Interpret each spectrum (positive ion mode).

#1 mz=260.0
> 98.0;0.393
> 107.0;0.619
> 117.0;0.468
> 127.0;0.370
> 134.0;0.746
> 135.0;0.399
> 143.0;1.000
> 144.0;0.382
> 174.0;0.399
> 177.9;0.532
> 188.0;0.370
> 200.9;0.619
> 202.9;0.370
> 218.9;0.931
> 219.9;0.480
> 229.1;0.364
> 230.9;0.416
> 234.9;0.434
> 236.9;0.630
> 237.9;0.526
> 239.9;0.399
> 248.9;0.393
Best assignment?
Reads as inorganic or metal-containing ion. Elutes at 121 s.

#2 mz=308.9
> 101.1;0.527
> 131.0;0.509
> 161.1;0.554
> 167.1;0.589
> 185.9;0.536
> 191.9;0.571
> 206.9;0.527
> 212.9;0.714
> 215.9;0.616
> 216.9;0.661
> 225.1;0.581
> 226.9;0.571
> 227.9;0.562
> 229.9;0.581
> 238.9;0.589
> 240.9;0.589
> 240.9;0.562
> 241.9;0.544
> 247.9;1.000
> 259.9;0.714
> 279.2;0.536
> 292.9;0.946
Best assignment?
Reads as inorganic or metal-containing ion. Elutes at 121 s.

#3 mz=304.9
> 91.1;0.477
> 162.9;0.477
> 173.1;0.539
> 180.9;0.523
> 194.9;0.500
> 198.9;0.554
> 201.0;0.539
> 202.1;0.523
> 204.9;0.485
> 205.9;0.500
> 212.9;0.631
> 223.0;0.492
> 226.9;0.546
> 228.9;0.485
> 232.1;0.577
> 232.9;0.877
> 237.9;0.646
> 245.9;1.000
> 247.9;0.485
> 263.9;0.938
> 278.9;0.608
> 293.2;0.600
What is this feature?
Reads as inorganic or metal-containing ion. Elutes at 123 s.

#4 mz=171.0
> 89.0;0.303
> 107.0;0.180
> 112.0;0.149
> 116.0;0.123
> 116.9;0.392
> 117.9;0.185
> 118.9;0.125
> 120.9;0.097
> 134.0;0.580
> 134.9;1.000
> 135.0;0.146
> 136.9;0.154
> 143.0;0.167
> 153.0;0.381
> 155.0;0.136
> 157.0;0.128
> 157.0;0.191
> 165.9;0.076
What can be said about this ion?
Reads as inorganic or metal-containing ion. Elutes at 124 s.

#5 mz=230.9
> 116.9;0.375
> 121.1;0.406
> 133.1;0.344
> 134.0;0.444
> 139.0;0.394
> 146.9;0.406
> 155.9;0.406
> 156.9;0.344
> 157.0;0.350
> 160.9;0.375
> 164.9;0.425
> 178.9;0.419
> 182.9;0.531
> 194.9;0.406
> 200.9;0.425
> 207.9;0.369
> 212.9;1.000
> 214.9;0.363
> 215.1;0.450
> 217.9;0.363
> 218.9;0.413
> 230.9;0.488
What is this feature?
Reads as inorganic or metal-containing ion. Elutes at 125 s.

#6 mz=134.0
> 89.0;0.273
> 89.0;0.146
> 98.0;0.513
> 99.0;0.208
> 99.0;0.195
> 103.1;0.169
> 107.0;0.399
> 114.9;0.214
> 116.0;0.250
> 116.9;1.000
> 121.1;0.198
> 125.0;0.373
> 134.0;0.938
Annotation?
Reads as inorganic or metal-containing ion. Elutes at 127 s.

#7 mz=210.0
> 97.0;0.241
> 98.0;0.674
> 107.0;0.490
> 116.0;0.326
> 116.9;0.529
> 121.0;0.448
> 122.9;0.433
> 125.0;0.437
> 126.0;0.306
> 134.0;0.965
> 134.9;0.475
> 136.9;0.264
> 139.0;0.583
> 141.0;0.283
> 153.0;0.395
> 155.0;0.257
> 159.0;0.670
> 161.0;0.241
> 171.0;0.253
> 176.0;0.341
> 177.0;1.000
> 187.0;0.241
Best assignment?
Reads as inorganic or metal-containing ion. Elutes at 127 s.

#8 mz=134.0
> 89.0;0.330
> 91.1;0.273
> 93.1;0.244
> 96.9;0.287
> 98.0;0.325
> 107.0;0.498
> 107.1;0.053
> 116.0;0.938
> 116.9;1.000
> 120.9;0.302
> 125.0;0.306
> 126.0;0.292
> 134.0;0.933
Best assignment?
Reads as inorganic or metal-containing ion. Elutes at 129 s.

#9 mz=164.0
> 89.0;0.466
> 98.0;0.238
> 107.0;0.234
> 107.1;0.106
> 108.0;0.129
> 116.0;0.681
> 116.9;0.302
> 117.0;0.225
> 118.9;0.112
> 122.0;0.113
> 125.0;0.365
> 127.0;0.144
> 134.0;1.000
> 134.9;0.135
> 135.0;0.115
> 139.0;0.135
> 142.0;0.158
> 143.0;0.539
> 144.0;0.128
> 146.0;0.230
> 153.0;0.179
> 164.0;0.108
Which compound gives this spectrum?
Reads as inorganic or metal-containing ion. Elutes at 130 s.

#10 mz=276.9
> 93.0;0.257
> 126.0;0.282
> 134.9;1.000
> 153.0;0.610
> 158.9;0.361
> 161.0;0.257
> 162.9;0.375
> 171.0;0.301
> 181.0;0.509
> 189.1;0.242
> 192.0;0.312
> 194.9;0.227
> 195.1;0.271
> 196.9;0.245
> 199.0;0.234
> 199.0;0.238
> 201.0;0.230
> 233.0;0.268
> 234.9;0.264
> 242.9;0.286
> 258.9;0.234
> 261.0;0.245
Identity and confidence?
Reads as inorganic or metal-containing ion. Elutes at 130 s.

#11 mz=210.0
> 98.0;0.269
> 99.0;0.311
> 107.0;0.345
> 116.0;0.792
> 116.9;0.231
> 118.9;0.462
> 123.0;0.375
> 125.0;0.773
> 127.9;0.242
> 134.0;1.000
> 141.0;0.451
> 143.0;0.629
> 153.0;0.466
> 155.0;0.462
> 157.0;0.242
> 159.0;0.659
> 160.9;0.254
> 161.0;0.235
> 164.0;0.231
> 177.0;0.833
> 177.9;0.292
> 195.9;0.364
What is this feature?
Reads as inorganic or metal-containing ion. Elutes at 130 s.

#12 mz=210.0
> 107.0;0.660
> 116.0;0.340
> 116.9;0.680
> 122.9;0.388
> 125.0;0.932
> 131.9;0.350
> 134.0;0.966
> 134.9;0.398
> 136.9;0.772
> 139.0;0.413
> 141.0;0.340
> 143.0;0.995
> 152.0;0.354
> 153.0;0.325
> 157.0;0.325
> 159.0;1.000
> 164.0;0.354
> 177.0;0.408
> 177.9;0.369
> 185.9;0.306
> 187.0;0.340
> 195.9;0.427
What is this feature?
Reads as inorganic or metal-containing ion. Elutes at 131 s.

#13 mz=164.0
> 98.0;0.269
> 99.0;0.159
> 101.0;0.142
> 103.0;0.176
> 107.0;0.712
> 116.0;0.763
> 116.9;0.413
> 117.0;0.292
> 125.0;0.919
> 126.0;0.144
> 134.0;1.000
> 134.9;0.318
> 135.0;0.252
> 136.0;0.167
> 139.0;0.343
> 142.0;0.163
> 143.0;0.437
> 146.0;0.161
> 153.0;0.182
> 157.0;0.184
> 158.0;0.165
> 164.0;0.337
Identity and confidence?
Reads as inorganic or metal-containing ion. Elutes at 132 s.

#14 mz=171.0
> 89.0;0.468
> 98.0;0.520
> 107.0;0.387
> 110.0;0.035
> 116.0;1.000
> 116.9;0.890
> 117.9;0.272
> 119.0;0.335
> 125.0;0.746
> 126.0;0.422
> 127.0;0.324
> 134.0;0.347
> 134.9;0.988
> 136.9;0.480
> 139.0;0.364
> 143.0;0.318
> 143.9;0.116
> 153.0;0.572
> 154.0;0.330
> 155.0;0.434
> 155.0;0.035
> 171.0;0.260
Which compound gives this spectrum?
Reads as inorganic or metal-containing ion. Elutes at 134 s.

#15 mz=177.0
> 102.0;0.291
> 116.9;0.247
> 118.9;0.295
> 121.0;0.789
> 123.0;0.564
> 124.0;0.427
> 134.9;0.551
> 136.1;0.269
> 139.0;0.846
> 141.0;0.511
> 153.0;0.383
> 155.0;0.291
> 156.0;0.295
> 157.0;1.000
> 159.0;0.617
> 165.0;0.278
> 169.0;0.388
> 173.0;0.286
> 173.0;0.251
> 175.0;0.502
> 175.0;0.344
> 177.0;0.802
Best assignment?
Reads as inorganic or metal-containing ion. Elutes at 134 s.

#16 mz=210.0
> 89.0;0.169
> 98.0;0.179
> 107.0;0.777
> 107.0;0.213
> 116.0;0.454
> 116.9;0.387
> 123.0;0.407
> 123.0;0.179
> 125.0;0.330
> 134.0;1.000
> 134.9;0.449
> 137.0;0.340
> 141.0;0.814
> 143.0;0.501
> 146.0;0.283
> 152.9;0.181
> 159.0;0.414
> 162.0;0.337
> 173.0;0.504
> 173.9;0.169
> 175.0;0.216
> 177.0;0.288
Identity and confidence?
Reads as inorganic or metal-containing ion. Elutes at 134 s.

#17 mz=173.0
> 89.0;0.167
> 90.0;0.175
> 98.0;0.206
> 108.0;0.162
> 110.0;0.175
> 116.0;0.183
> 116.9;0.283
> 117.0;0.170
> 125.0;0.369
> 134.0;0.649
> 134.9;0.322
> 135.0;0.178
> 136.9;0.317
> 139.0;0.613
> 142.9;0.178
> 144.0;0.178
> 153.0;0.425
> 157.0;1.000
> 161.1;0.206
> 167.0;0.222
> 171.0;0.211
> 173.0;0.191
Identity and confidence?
Reads as inorganic or metal-containing ion. Elutes at 135 s.

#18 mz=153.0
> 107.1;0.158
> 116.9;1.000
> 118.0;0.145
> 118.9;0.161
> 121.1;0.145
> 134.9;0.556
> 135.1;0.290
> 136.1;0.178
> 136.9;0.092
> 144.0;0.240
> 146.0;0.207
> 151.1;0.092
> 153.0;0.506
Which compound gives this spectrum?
Ion formula probably C3H6BrO2+. Elutes at 136 s.
Candidates for C3H5BrO2 [M+H]+, with the chance of each: 2-bromo-3-methyloxiran-2-ol, CC1OC1(O)Br 0.12; 2-hydroxypropanoyl bromide, CC(O)C(=O)Br 0.07; 2-bromo-2-methoxyacetaldehyde, COC(Br)C=O 0.04; not listed 0.77

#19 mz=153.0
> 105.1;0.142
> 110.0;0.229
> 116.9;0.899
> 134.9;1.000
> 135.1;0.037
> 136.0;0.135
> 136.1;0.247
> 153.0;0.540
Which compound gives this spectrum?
Reads as inorganic or metal-containing ion. Elutes at 138 s.

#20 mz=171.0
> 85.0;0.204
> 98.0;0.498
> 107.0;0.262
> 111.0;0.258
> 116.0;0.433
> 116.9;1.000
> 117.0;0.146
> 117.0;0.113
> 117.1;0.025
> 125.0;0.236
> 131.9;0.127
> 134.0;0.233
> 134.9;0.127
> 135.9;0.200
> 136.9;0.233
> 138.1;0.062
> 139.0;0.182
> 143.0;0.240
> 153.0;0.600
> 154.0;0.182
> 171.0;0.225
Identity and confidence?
Reads as inorganic or metal-containing ion. Elutes at 138 s.

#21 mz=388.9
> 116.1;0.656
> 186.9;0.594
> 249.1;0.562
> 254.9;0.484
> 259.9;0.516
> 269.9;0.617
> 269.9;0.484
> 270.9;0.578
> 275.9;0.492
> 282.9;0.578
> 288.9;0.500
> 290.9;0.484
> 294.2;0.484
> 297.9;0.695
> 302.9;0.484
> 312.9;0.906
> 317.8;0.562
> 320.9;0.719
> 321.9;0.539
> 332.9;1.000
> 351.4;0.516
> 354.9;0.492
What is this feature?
Reads as inorganic or metal-containing ion. Elutes at 138 s.

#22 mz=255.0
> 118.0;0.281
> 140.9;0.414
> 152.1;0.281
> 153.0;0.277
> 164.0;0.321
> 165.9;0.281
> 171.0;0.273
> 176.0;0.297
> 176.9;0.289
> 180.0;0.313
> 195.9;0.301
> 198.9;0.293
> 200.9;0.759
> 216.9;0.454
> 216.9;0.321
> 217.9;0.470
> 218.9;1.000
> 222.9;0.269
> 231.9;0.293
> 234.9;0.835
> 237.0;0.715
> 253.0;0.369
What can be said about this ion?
Reads as inorganic or metal-containing ion. Elutes at 143 s.
